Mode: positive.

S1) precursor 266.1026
{"peak_list": [[101.023,16,"C4H5O3+ from *C(=O)CCC(=O)O"],[120.081,100,"C8H10N+ phenylalanine immonium"],[121.084,8],[131.049,4,"C9H7O+ loss of C4H9NO4"],[166.086,21,"C9H12NO2+ from *NC(Cc1ccccc1)C(=O)O"],[202.087,29,"C12H12NO2+ loss of CH2O2 + H2O"],[220.097,9,"C12H14NO3+ loss of CH2O2"],[248.092,8,"C13H14NO4+ loss of H2O"]]}
Annotation?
[M+H]+ of C13H15NO5, probably N-succinyl-phenylalanine, O=C(O)CCC(=O)NC(Cc1ccccc1)C(=O)O. Estimated probability 0.74. Retention time: 163 s.
Structure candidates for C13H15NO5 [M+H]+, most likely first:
N-succinyl-phenylalanine, O=C(O)CCC(=O)NC(Cc1ccccc1)C(=O)O: 0.74
other: 0.26

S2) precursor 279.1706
{"peak_list": [[86.097,100,"C5H12N+ loss of C10H11NO3"],[87.100,6],[120.081,38,"C8H10N+ loss of C7H13NO3"],[166.087,12,"C9H12NO2+ loss of C6H11NO"]]}
What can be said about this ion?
Tentatively H-Leu-Phe-OH, CC(C)CC(N)C(=O)NC(Cc1ccccc1)C(=O)O or a related isomer (C15H22N2O3, [M+H]+). Estimated probability 0.53. Retention time: 157 s.
Structure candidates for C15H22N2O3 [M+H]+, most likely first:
H-Leu-Phe-OH, CC(C)CC(N)C(=O)NC(Cc1ccccc1)C(=O)O: 0.53
H-Ile-Phe, CCC(C)C(N)C(=O)NC(Cc1ccccc1)C(=O)O: 0.06
other: 0.41

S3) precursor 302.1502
{"peak_list": [[70.065,20,"C4H8N+"],[84.078,4],[86.097,8,"C5H12N+"],[90.977,8],[91.890,5],[91.893,5],[114.055,20,"C5H8NO2+ loss of C11H12N2O"],[116.071,21,"C5H10NO2+ loss of C11H10N2O"],[117.933,4],[130.065,12,"C9H8N+ loss of C7H12N2O3"],[132.081,23,"C9H10N+ loss of C7H10N2O3"],[135.820,4],[144.081,15,"C10H10N+ loss of C6H10N2O3"],[159.092,100,"C10H11N2+ loss of C6H9NO3"],[160.095,15],[170.060,22,"C11H8NO+ loss of C5H12N2O2"],[171.077,10,"C7H11N2O3+ loss of C9H9N"],[217.024,20],[240.163,5],[272.066,5],[285.123,62,"C16H17N2O3+ loss of NH3"],[286.127,6],[302.150,6,"precursor"]]}
What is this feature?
Likely trp-pro, NC(Cc1c[nH]c2ccccc12)C(=O)N1CCCC1C(=O)O or a close isomer (C16H19N3O3, [M+H]+). Class: Carboxylic acids and derivatives. Estimated probability 0.81. Retention time: 151 s.
Structure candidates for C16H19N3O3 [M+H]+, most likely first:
trp-pro, NC(Cc1c[nH]c2ccccc12)C(=O)N1CCCC1C(=O)O: 0.81
other: 0.19

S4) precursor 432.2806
{"peak_list": [[70.066,14],[72.081,6],[84.081,7],[86.097,9],[89.060,100,"C4H9O2+ from *CCOCCO"],[90.063,7],[90.977,5],[91.891,9],[93.118,4],[115.105,4],[120.081,9],[129.103,6],[133.086,70,"C6H13O3+ from *CCOCCOCCO"],[137.965,5],[177.113,14,"C8H17O4+ from *CCOCCOCCOCCO"],[183.127,5],[195.895,5],[206.039,5],[230.283,4],[309.355,5],[328.855,4],[415.255,14,"C18H39O10+ loss of NH3"],[416.257,5]]}
Which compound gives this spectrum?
[M+NH4]+ of C18H38O10, probably Nonaethylene glycol, OCCOCCOCCOCCOCCOCCOCCOCCOCCO. Estimated probability 0.81. Retention time: 151 s.
Structure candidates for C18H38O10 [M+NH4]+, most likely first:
Nonaethylene glycol, OCCOCCOCCOCCOCCOCCOCCOCCOCCO: 0.81
other: 0.19

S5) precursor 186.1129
{"peak_list": [[55.935,13],[69.070,17,"C5H9+ loss of C4H7NO3"],[84.045,6,"C4H6NO+ loss of C5H10O2"],[84.960,11],[86.097,100,"C5H12N+ loss of C4H4O3"],[87.100,6],[90.948,5],[100.039,19,"C4H6NO2+ loss of C5H10O"],[101.023,17,"C4H5O3+ loss of C5H11N"],[105.935,8],[109.065,16,"C7H9O+ loss of C2H7NO2"],[116.952,4],[117.960,4],[119.975,7],[123.081,9,"C8H11O+ loss of CH5NO2"],[123.946,4],[125.096,4,"C8H13O+ loss of CH3NO2"],[126.055,8,"C6H8NO2+ loss of C3H8O"],[128.951,8],[135.946,5],[163.940,17],[168.102,17,"C9H14NO2+ loss of H2O"],[181.951,5],[186.113,10,"precursor"]]}
Annotation?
C9H16NO3+; most likely C9H15NO3 as [M+H]+. No structure assigned. A better scan would help confirm this. Estimated probability 0.73. Retention time: 144 s.

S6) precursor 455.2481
{"peak_list": [[70.065,24,"C4H8N+"],[72.081,6,"C4H10N+"],[73.085,5],[84.045,5,"C4H6NO+"],[86.097,18,"C5H12N+"],[141.974,5,"C2HNNaO5+"],[162.044,6],[170.097,10,"C12H12N+"],[184.113,6,"C13H14N+"],[207.958,5],[212.107,11,"C14H14NO+"],[226.120,5],[229.155,35,"C11H21N2O3+"],[280.972,5],[294.160,100],[295.163,6],[378.972,5],[378.996,5],[455.249,21,"precursor"]]}
Which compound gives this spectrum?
C19H36N4NaO7+; most likely C19H36N4O7 as [M+Na]+. No structure assigned. This ion alone may not settle the call. Estimated probability 0.86. Retention time: 166 s.

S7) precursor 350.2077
{"peak_list": [[86.097,51,"C5H12N+"],[120.081,100,"C8H10N+"],[121.084,9],[203.139,8,"C9H19N2O3+ loss of C9H9NO"],[233.165,62,"C14H21N2O+ loss of C4H7NO3"],[234.169,8],[261.160,18,"C15H21N2O2+ loss of C3H7NO2"]]}
Which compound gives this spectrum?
Tentatively Phe-Ile-Ala, CCC(C)C(NC(=O)C(N)Cc1ccccc1)C(=O)NC(C)C(=O)O or a related isomer (C18H27N3O4, [M+H]+). Estimated probability 0.52. Retention time: 145 s.
Structure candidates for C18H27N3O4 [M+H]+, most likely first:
Phe-Ile-Ala, CCC(C)C(NC(=O)C(N)Cc1ccccc1)C(=O)NC(C)C(=O)O: 0.07
Leu-Phe-Ala, CC(C)CC(N)C(=O)NC(Cc1ccccc1)C(=O)NC(C)C(=O)O: 0.06
Ile-Phe-Ala, CCC(C)C(N)C(=O)NC(Cc1ccccc1)C(=O)NC(C)C(=O)O: 0.04
Phe-Ala-Ile, CCC(C)C(NC(=O)C(C)NC(=O)C(N)Cc1ccccc1)C(=O)O: 0.03
other: 0.80

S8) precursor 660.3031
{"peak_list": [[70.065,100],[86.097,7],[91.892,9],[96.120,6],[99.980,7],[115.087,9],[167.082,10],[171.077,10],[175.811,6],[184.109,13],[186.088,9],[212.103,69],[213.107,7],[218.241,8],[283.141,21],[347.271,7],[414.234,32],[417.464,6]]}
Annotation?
Fragments with one fitting formula: 171.077 C7H11N2O3+, 167.082 C8H11N2O2+, 115.087 C5H11N2O+, 86.097 C5H12N+, 70.065 C4H8N+. Often a marker: 70.065 (proline immonium); isomers are possible. Retention time: 159 s.

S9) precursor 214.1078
{"peak_list": [[69.070,38,"C5H9+ loss of C5H7NO4"],[73.029,4,"C3H5O2+ loss of C7H11NO2"],[86.097,100,"C5H12N+ loss of C5H4O4"],[87.100,4],[88.076,11,"C4H10NO+ loss of C6H6O3"],[91.892,6],[97.065,5,"C6H9O+ loss of C4H7NO3"],[100.039,95,"C4H6NO2+ loss of C6H10O2"],[101.023,10,"C4H5O3+ loss of C6H11NO"],[101.043,5],[109.065,5,"C7H9O+ loss of C3H7NO3"],[109.102,4,"C8H13+ loss of C2H3NO4"],[123.081,4,"C8H11O+ loss of C2H5NO3"],[132.903,5],[168.102,46,"C9H14NO2+ loss of CH2O2"],[169.106,5],[186.113,8,"C9H16NO3+ loss of CO"],[214.108,9,"precursor"]]}
Best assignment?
Likely 2-(3-carboxypropanoylamino)-3-methylpentanoic acid, CCC(C)C(NC(=O)CCC(=O)O)C(=O)O or a close isomer (C10H17NO5, [M+H-H2O]+). Estimated probability 0.83. Retention time: 149 s.
Structure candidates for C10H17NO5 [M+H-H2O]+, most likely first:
2-(3-carboxypropanoylamino)-3-methylpentanoic acid, CCC(C)C(NC(=O)CCC(=O)O)C(=O)O: 0.83
N-succinyl-leucine, CC(C)CC(NC(=O)CCC(=O)O)C(=O)O: 0.06
other: 0.11

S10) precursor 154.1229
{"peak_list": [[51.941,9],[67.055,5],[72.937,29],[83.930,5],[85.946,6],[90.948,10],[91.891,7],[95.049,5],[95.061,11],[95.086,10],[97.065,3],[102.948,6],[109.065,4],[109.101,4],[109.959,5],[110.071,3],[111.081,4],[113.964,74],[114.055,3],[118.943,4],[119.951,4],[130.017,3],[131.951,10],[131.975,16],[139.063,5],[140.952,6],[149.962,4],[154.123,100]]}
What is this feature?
Tentative composition C9H16NO+. A better scan would help confirm this. Some main peaks are unassigned, so the spectrum may be mixed. Retention time: 146 s.

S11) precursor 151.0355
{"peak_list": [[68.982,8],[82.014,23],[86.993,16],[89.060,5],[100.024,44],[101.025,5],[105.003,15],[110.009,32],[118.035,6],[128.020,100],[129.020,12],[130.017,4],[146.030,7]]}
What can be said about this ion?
Probably not a sample metabolite as such: magnesium adduct ion, MgC5H7N2O2+. Estimated probability 0.79. Retention time: 161 s.

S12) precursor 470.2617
{"peak_list": [[70.065,16,"C4H8N+"],[84.045,15,"C4H6NO+"],[84.081,5,"C5H10N+"],[86.097,38,"C5H12N+"],[101.071,24,"C4H9N2O+"],[120.081,100,"C8H10N+"],[121.084,11],[129.103,5,"C6H13N2O+"],[183.113,14,"C9H15N2O2+"],[197.129,5,"C10H17N2O2+"],[211.108,4,"C10H15N2O3+"],[233.165,22,"C14H21N2O+"],[242.150,8,"C11H20N3O3+"],[243.134,7,"C11H19N2O4+"],[339.167,8,"C15H23N4O5+ loss of C6H13NO2"]]}
Annotation?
C21H36N5O7+; most likely C21H35N5O7 as [M+H]+. No structure assigned. A better scan would help confirm this. Estimated probability 0.89. Retention time: 169 s.

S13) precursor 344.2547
{"peak_list": [[72.081,15,"C4H10N+"],[85.028,10,"C4H5O2+"],[86.097,100,"C5H12N+"],[89.060,34],[90.063,7],[91.891,18],[101.071,7,"C4H9N2O+"],[119.086,9,"C9H11+"],[131.049,12,"C9H7O+"],[133.086,16],[144.896,6],[145.045,6],[149.060,6,"C9H9O2+ loss of C8H25N3O2"],[173.129,46,"C8H17N2O2+ loss of C9H17NO2"],[177.091,22,"C11H13O2+ loss of C6H21N3O2"],[178.095,9],[187.981,8],[199.181,44,"C11H23N2O+ loss of C6H11NO3"],[201.125,9,"C9H17N2O3+ loss of C8H17NO"],[227.176,19,"C12H23N2O2+ loss of C5H11NO2"],[259.108,7],[295.127,9],[313.897,7]]}
What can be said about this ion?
Tentative composition C17H34N3O4+. Estimated probability 0.69. Retention time: 164 s.
Structure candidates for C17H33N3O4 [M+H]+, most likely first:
Leu-Leu-Val, CC(C)CC(N)C(=O)NC(CC(C)C)C(=O)NC(C(=O)O)C(C)C: 0.07
Ile-Ile-Val, CCC(C)C(N)C(=O)NC(C(=O)NC(C(=O)O)C(C)C)C(C)CC: 0.06
other: 0.87

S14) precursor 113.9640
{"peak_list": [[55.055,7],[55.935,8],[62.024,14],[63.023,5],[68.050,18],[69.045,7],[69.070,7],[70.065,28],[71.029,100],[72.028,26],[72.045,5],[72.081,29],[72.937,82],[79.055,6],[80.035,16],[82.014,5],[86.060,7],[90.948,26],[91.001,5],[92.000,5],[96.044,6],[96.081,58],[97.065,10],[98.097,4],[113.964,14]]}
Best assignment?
Probably not a sample metabolite as such: iron adduct ion, FeC2H4NO+. A better scan would help confirm this. Estimated probability 0.95. Retention time: 171 s.

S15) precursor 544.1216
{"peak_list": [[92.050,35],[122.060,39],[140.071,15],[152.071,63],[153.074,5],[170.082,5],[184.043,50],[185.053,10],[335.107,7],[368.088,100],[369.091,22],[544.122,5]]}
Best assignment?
Fragments with one fitting formula: 152.071 C8H10NO2+, 140.071 C7H10NO2+, 122.060 C7H8NO+, 92.050 C6H6N+. Ranked ion formulas (unconfirmed): C25H26N3O7S2+ 0.20. Retention time: 168 s.

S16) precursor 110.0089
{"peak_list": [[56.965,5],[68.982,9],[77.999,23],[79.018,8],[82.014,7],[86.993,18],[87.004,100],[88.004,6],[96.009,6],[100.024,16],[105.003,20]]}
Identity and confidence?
Probably not a sample metabolite as such: magnesium adduct ion, MgC3H4NO2+. Estimated probability 0.94. Retention time: 162 s.

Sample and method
Source: Homo sapiens
MS platform: Q Exactive
Preparation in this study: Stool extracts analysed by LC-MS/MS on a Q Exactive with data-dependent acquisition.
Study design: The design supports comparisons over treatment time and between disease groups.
Material: feces
Clinical group: inflammatory bowel disease
Time: week 0
Title: Untargeted Metabolomics Samples UCSD
Tags: untargeted metabolomics, LCMS
